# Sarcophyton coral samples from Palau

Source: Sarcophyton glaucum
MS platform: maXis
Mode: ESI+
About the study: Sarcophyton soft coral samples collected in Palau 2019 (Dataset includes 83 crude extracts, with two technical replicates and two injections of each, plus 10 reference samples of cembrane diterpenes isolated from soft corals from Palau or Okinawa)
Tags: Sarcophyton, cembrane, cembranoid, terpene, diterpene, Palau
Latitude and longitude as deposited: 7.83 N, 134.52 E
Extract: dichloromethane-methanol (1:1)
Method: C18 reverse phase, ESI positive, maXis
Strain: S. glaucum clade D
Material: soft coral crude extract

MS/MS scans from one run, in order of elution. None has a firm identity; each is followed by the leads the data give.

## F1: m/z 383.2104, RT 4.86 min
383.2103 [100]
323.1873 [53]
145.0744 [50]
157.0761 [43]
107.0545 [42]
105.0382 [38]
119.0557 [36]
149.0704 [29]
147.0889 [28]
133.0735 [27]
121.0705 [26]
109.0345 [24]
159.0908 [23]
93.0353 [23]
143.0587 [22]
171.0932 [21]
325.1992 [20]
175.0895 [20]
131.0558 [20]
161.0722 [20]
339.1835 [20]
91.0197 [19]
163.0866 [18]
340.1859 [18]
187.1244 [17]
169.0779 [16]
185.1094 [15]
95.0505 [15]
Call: By mass alone: 157.0761 C10H9N2+.

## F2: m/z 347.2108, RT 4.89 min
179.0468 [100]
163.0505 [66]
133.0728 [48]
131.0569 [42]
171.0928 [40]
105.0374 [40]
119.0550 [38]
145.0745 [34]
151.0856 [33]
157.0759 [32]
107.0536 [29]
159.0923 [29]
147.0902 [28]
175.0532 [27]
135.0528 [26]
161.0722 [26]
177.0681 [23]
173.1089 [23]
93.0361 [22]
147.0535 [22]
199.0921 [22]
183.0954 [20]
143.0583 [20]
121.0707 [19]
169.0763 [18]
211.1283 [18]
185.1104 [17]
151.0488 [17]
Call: By mass alone: 157.0759 C10H9N2+.

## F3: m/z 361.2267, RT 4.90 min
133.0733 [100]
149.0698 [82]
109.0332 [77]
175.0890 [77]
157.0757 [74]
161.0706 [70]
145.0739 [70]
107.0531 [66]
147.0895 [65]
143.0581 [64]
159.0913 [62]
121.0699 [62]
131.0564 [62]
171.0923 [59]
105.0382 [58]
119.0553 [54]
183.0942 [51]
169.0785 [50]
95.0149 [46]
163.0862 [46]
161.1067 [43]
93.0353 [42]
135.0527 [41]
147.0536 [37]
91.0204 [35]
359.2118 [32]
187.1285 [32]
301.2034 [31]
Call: By mass alone: 157.0757 C10H9N2+.

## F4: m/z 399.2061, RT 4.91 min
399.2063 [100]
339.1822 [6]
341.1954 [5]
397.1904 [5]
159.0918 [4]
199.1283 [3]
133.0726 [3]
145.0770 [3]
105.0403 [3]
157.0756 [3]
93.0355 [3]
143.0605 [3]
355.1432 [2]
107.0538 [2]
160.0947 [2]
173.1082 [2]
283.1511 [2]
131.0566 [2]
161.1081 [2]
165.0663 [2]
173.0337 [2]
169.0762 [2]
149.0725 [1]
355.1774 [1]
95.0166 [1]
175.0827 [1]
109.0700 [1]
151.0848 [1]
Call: By mass alone: 157.0756 C10H9N2+, 143.0605 C9H7N2+.

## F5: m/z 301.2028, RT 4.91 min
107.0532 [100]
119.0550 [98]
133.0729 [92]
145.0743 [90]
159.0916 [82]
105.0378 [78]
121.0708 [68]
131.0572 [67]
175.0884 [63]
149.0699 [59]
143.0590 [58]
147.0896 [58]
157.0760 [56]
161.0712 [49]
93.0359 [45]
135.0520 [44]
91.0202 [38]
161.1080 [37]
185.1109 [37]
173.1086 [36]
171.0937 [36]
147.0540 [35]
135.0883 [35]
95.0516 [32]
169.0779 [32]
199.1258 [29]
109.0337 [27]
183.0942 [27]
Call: By mass alone: 157.0760 C10H9N2+.

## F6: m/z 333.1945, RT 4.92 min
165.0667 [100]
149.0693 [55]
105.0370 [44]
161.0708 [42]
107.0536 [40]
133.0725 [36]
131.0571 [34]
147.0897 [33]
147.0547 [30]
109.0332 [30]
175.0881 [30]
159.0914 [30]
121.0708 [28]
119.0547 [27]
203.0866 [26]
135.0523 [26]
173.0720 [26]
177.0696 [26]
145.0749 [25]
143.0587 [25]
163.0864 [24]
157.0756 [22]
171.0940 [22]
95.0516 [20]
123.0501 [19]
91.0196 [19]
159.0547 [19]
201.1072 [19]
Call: By mass alone: 157.0756 C10H9N2+.

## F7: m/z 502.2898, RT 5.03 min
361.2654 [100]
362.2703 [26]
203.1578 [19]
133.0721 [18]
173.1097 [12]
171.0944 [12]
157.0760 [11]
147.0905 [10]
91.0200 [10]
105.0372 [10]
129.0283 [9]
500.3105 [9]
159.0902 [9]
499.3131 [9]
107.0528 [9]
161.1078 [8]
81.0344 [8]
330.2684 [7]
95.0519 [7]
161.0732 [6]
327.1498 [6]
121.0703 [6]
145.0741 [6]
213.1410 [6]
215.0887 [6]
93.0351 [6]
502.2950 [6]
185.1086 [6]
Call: By mass alone: 161.1078 C10H13N2+, 157.0760 C10H9N2+.

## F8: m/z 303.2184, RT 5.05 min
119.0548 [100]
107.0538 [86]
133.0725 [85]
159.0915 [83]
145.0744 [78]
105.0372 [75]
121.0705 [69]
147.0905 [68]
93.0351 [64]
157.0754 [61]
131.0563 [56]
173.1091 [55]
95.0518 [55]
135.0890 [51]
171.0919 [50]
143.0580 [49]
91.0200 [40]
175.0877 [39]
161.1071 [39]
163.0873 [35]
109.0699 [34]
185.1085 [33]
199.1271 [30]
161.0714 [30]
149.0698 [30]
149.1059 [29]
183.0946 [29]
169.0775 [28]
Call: By mass alone: 171.0919 C11H11N2+, 161.1071 C10H13N2+, 157.0754 C10H9N2+.

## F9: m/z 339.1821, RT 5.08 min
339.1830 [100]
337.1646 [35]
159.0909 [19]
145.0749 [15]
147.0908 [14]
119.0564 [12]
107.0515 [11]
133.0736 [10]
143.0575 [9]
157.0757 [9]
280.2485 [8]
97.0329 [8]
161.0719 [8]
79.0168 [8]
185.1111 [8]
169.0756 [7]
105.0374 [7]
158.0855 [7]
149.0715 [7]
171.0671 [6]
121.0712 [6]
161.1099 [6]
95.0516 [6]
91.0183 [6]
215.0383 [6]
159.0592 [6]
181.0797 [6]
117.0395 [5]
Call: Best ion formula, uncertain: C19H23N4O2+.

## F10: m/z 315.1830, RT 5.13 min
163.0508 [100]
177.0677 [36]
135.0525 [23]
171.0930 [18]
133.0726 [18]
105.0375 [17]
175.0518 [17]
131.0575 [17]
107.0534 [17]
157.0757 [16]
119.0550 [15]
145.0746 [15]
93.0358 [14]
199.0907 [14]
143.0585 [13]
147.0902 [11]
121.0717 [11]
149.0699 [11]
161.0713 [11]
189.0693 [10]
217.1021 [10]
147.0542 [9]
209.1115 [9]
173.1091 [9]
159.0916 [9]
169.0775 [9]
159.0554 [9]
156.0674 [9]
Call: By mass alone: 157.0757 C10H9N2+.

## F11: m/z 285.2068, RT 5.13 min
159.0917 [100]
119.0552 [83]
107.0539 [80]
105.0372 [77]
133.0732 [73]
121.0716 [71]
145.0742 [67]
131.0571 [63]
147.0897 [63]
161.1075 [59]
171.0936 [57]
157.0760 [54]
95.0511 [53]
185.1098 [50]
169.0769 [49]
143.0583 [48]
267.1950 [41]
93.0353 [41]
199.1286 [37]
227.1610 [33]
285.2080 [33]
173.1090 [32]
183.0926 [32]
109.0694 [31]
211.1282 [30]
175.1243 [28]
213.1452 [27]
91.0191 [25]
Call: Neutral losses: H2O to 267.1950. By mass alone: 161.1075 C10H13N2+, 157.0760 C10H9N2+.

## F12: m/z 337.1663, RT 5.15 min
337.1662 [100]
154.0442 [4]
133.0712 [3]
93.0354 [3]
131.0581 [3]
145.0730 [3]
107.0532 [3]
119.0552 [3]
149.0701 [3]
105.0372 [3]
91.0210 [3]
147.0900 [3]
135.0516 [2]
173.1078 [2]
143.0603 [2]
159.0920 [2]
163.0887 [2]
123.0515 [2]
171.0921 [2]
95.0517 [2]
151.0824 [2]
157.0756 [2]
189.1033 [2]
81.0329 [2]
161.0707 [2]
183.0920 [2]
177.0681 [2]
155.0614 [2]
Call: By mass alone: 173.1078 C11H13N2+, 171.0921 C11H11N2+, 157.0756 C10H9N2+, 143.0603 C9H7N2+.

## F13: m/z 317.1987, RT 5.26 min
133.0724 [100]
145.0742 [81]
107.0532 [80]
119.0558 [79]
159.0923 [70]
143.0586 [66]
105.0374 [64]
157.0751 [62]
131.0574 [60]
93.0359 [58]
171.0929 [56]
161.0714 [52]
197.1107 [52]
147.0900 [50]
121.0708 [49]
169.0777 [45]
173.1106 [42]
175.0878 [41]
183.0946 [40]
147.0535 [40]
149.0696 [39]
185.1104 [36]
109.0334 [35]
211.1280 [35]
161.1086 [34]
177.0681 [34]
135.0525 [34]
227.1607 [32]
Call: No annotation.

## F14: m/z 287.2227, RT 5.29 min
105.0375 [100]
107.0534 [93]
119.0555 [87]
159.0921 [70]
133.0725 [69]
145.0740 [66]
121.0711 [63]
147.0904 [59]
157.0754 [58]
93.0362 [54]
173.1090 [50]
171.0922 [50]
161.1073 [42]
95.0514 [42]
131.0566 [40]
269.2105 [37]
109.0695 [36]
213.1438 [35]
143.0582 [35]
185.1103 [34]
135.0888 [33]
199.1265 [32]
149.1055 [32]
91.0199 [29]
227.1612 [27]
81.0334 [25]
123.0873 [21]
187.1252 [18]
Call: Neutral losses: H2O to 269.2105. By mass alone: 171.0922 C11H11N2+, 161.1073 C10H13N2+, 81.0334 C5H5O+.

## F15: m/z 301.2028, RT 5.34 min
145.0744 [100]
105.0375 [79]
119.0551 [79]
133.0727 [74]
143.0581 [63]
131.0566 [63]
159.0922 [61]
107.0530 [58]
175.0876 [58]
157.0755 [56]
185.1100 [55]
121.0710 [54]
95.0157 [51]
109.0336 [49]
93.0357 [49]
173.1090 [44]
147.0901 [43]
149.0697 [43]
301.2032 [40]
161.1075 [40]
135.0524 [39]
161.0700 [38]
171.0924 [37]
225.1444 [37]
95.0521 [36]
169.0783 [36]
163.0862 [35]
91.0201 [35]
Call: By mass alone: 163.0862 C9H11N2O+, 161.1075 C10H13N2+, 157.0755 C10H9N2+.

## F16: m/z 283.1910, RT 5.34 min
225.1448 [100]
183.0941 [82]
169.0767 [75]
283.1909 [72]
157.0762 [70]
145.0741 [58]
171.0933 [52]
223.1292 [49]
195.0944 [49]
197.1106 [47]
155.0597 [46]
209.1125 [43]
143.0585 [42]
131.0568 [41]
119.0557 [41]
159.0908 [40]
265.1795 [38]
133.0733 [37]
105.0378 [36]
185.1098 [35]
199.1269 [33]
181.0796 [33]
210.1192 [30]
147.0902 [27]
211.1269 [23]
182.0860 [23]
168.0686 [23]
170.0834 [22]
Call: Neutral losses: H2O to 265.1795. By mass alone: 157.0762 C10H9N2+.

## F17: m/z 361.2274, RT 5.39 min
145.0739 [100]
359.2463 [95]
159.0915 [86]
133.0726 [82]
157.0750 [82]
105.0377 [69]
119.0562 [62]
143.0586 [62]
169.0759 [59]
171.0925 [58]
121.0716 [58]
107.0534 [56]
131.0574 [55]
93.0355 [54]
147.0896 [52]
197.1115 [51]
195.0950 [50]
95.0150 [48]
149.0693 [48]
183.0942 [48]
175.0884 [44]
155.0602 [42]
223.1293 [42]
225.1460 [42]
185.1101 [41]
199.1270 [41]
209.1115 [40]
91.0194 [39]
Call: Unassigned.

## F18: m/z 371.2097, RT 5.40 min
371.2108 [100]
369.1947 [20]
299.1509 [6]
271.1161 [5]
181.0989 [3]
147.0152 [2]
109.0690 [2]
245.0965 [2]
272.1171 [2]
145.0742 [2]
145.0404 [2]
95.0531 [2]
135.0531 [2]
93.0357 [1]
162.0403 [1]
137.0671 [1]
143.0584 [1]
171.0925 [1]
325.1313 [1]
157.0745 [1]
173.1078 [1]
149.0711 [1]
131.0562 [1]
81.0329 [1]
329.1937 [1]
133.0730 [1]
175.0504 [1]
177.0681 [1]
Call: By mass alone: 173.1078 C11H13N2+. Ranked ion formulas (unconfirmed): C18H32N2O4P+, score 0.14.

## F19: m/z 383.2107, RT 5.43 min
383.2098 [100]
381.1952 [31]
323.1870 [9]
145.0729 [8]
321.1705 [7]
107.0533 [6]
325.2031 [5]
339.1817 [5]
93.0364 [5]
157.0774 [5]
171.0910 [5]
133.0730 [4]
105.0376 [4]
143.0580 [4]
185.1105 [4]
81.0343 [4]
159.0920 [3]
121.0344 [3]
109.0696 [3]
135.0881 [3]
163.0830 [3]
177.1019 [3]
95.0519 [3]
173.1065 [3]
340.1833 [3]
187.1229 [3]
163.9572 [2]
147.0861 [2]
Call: No annotation.
